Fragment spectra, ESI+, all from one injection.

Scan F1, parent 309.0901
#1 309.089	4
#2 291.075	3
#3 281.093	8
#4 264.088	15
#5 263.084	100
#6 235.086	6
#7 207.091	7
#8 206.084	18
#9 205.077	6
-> [M+H]+ of C17H12N2O4, probably Flazin, O=C(O)c1cc2c([nH]c3ccccc32)c(-c2ccc(CO)o2)n1. Class: Harmala alkaloids. Observed at 3.1 min.
Structure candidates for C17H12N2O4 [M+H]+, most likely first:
  Flazin, O=C(O)c1cc2c([nH]c3ccccc32)c(-c2ccc(CO)o2)n1 (0.81)
  something else (0.19)
Peaks:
  205.077: C14H9N2+
  207.091: C14H11N2+
  235.086: C15H11N2O+
  263.084: C16H11N2O2+
  281.093: C16H13N2O3+
  309.089: precursor

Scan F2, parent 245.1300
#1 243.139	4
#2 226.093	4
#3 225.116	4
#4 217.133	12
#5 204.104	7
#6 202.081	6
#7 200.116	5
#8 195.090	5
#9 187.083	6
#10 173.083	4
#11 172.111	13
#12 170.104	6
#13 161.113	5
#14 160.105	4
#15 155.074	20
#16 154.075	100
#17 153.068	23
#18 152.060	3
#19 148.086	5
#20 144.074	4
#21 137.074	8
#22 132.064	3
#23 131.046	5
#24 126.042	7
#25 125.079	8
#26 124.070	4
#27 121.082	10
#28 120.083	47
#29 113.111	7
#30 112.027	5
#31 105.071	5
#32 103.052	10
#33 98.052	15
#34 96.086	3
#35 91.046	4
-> Likely cyclo(L-Phe-D-Pro), O=C1NC(Cc2ccccc2)C(=O)N2CCCC12 or a close isomer (C14H16N2O2, [M+H]+). Class: Carboxylic acids and derivatives. Observed at 1.9 min.
Structure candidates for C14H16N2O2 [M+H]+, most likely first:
  cyclo(L-Phe-D-Pro), O=C1NC(Cc2ccccc2)C(=O)N2CCCC12 (0.79)
  something else (0.21)
Peaks:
  103.052: C8H7+
  105.071: C8H9+
  120.083: C8H10N+
  153.068: C7H9N2O2+
  172.111: C12H14N+
  195.090: C13H11N2+
  204.104: C12H14NO2+
  217.133: C13H17N2O+

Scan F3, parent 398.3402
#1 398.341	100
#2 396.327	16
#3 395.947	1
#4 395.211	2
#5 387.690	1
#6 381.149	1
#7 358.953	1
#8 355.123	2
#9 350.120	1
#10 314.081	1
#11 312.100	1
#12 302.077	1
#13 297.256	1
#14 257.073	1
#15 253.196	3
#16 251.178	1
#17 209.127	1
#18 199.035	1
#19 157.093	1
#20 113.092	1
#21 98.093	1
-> The ion is C27H44NO+. A better scan would help confirm this. Observed at 3.7 min.

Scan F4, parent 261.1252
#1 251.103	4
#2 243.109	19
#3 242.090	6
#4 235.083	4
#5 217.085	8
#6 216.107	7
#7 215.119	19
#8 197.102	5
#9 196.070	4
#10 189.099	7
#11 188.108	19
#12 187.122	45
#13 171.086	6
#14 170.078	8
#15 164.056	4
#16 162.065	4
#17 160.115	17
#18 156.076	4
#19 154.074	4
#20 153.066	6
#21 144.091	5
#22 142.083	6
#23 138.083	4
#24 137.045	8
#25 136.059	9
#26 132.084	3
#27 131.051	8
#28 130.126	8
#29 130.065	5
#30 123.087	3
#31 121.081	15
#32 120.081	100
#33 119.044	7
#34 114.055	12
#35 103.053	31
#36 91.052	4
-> Likely formula C14H16N2O3 ([M+H]+, ion C14H17N2O3+). Class: Carboxylic acids and derivatives. Observed at 2.2 min.
Structure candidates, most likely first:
  cyclo(Phe-4-Hyp), O=C1C(Cc2ccccc2)N=C(O)C2CC(O)CN12 as [M+H]+ (0.07)
  2-(2-acetamidopropanoylamino)-3-phenylpropanoic acid, CC(=O)NC(C)C(=O)NC(Cc1ccccc1)C(=O)O as [M+H-H2O]+ (0.03)
  cyclo(-L-Phe-D-6-Hyp), O=C1C(Cc2ccccc2)N=C(O)C2(O)CCCN12 as [M+H]+ (0.03)
  something else (0.87)
Peaks:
  91.052: C2H7N2O2+
  103.053: C8H7+
  114.055: C5H8NO2+
  119.044: C3H7N2O3+
  120.081: C8H10N+
  130.065: C9H8N+
  131.051: C9H7O+
  153.066: C7H9N2O2+
  187.122: C12H15N2+
  188.108: C12H14NO+
  215.119: C13H15N2O+
  217.085: C13H13O3+

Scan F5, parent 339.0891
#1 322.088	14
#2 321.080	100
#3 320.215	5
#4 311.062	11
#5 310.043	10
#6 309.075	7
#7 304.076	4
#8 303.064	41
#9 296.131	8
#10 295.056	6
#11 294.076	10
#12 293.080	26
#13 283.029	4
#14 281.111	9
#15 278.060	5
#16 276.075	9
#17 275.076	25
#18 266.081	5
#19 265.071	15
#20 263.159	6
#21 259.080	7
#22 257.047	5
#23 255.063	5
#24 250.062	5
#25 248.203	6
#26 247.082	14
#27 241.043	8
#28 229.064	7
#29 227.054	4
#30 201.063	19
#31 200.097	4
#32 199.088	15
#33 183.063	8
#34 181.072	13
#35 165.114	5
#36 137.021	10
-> Precursor loses H2O to 321.080, 2 H2O to 303.064, CH2O2 to 293.080. Observed at 3.8 min.

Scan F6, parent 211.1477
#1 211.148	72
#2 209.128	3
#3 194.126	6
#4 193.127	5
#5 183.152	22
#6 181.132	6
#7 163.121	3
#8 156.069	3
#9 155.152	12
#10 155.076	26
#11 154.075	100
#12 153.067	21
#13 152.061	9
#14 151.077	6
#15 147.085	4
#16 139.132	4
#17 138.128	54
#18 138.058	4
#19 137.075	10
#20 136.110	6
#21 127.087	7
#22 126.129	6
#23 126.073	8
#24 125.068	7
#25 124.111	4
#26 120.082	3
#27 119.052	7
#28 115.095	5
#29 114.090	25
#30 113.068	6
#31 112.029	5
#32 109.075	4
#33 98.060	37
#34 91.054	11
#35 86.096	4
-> Precursor loses CO to 183.152. Low-mass fragments fit 126.129 C8H16N+. Formula candidates: C11H19N2O2+, score 0.13. Observed at 1.6 min.

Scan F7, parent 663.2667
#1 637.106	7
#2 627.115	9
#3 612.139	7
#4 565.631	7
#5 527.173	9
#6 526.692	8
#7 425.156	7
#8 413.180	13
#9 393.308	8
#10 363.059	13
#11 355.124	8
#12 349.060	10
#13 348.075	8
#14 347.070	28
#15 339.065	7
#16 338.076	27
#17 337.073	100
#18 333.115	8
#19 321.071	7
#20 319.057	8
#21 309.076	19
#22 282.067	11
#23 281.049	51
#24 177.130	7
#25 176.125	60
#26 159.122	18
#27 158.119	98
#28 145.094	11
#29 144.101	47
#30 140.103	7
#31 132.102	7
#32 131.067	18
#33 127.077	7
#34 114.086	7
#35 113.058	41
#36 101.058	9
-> Low-mass fragments fit 158.119 C8H16NO2+. Observed at 3.0 min.

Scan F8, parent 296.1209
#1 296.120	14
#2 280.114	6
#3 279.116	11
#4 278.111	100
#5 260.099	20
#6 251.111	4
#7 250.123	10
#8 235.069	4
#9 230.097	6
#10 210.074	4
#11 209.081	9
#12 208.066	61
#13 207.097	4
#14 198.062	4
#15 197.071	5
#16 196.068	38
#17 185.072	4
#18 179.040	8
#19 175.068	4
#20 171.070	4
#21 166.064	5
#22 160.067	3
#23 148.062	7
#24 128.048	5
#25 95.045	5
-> Precursor loses H2O to 278.111, 2 H2O to 260.099. Observed at 2.8 min.

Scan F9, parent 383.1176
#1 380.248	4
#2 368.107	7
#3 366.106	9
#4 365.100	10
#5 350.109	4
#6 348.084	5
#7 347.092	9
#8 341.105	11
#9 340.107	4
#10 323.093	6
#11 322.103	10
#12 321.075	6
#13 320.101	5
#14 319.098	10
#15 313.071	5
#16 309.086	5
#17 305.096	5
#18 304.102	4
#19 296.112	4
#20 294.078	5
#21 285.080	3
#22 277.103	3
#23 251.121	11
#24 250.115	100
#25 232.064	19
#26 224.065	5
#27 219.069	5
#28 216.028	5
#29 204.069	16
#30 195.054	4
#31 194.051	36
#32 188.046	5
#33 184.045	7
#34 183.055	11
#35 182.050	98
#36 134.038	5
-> Best ion formula, uncertain: C21H19O7+. A better scan would help confirm this. Some main peaks are unassigned, so the spectrum may be mixed. Observed at 3.4 min.

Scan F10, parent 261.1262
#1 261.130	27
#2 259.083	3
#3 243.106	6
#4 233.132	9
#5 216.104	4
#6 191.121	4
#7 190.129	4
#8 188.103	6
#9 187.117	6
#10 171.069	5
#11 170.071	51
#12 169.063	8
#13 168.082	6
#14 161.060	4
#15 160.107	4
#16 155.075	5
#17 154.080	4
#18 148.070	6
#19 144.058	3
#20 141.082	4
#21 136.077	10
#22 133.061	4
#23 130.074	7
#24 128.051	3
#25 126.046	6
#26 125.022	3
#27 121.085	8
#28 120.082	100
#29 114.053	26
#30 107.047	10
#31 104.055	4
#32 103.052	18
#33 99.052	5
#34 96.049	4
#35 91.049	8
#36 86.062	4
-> Likely formula C14H16N2O3 ([M+H]+, ion C14H17N2O3+). Class: Carboxylic acids and derivatives. Observed at 1.8 min.
Structure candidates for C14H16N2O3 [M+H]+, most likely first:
  cyclo(Phe-4-Hyp), O=C1C(Cc2ccccc2)N=C(O)C2CC(O)CN12 (0.20)
  cyclo(-L-Phe-D-6-Hyp), O=C1C(Cc2ccccc2)N=C(O)C2(O)CCCN12 (0.03)
  something else (0.77)
Peaks:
  91.049: C2H7N2O2+
  103.052: C3H7N2O2+
  107.047: C2H7N2O3+
  114.053: C5H8NO2+
  120.082: C8H10N+
  133.061: C4H9N2O3+
  136.077: C8H10NO+
  168.082: C12H10N+
  169.063: C12H9O+

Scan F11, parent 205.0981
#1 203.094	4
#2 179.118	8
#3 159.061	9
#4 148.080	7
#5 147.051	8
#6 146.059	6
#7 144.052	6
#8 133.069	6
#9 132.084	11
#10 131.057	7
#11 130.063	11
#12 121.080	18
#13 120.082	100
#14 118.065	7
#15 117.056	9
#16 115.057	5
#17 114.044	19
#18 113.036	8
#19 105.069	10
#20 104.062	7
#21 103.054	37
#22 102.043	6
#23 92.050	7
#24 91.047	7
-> Likely formula C11H12N2O2 ([M+H]+, ion C11H13N2O2+). Class: Carboxylic acids and derivatives. Observed at 1.4 min.
Structure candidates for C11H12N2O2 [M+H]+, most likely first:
  O=C1CNC(=O)C(Cc2ccccc2)N1 (0.32)
  3-[(1S)-1-amino-2-phenylethyl]-4H-1,2-oxazol-5-one, NC(Cc1ccccc1)C1=NOC(=O)C1 (0.04)
  something else (0.64)
Peaks:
  92.050: C6H6N+
  103.054: C8H7+
  105.069: C8H9+
  113.036: C4H5N2O2+
  118.065: C8H8N+
  120.082: C8H10N+
  146.059: C9H8NO+

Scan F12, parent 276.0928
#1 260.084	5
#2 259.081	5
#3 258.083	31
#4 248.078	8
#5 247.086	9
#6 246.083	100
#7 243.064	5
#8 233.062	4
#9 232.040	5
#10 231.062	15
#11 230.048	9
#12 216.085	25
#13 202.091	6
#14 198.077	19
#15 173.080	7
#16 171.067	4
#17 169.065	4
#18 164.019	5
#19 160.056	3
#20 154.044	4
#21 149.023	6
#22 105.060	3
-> Precursor loses H2O to 258.083, CH2O to 246.083. Observed at 3.3 min.

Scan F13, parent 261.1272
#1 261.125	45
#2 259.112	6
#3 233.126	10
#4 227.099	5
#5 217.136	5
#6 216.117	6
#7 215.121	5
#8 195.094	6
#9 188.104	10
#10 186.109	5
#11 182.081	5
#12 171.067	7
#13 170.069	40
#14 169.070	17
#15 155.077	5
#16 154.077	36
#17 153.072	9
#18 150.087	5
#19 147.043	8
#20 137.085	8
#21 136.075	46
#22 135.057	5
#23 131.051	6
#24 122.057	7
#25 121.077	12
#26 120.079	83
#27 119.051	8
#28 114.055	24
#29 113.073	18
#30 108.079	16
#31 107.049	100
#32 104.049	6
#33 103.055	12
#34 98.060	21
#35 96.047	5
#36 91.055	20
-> Best ion formula, uncertain: C14H17N2O3+. Class: Carboxylic acids and derivatives. Observed at 1.5 min.
Peaks:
  91.055: C7H7+
  98.060: C5H8NO+
  103.055: C8H7+
  104.049: C7H6N+
  107.049: C7H7O+
  108.079: C7H10N+
  114.055: C5H8NO2+
  119.051: C8H7O+
  120.079: C8H10N+
  121.077: C7H9N2+
  131.051: C9H7O+
  135.057: C7H7N2O+
  136.075: C8H10NO+
  147.043: C9H7O2+
  182.081: C9H12NO3+
  217.136: C13H17N2O+
  261.125: precursor

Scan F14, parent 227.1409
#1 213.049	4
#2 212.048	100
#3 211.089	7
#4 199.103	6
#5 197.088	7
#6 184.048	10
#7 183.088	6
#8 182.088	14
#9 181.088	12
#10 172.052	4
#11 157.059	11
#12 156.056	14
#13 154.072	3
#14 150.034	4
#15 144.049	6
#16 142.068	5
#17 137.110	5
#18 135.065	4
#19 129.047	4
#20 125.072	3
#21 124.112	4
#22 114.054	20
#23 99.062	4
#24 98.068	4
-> Best ion formula, uncertain: C11H19N2O3+. A better scan would help confirm this. Some main peaks are unassigned, so the spectrum may be mixed. Observed at 1.7 min.

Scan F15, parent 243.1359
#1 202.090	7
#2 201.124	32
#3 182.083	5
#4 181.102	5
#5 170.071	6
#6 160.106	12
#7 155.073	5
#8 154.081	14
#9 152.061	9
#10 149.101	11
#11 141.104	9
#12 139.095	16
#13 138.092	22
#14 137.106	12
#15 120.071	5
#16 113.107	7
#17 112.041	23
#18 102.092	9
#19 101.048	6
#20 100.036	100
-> The ion is C11H19N2O4+. A better scan would help confirm this. Some main peaks are unassigned, so the spectrum may be mixed. Observed at 1.7 min.

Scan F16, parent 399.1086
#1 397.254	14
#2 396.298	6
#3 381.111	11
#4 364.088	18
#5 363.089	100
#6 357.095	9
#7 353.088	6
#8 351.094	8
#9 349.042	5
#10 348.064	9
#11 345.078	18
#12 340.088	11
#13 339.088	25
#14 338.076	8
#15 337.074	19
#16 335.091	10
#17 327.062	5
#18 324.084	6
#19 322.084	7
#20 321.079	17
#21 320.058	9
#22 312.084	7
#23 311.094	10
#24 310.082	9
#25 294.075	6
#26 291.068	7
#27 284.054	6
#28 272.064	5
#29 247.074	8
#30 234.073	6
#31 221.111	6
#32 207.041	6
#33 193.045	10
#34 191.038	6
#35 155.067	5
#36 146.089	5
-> Best ion formula, uncertain: C21H19O8+. Observed at 2.7 min.
Structure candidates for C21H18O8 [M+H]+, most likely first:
  Auramycinone, COC(=O)C1c2cc3c(c(O)c2C(O)CC1(C)O)C(=O)c1c(O)cccc1C3=O (0.04)
  Daunomycinone, COc1cccc2c1C(=O)c1c(O)c3c(c(O)c1C2=O)CC(O)(C(C)=O)CC3O (0.04)
  COc1cccc2c1C(=O)c1c(O)c3c(c(O)c1C2=O)CC(C(=O)CO)CC3O (0.03)
  something else (0.89)
Peaks:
  247.074: C17H11O2+
  291.068: C18H11O4+
  311.094: C18H15O5+
  321.079: C19H13O5+
  327.062: C21H11O4+
  335.091: C20H15O5+
  337.074: C19H13O6+
  339.088: C19H15O6+
  345.078: C21H13O5+
  357.095: C19H17O7+
  363.089: C21H15O6+

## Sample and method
Organism listed for the study: Actinomyces
Mass spectrometer: micrOTOF-Q II
Study design: Marine actinomycete strains were grown alone and in co-culture, with lomovitacin-C and lymphostin standards and media controls, to study antibiotic production by microbial interactions. Runs were acquired on a micrOTOF-Q II.
Study: Marine Actinos including LomC and Lym standards
MassIVE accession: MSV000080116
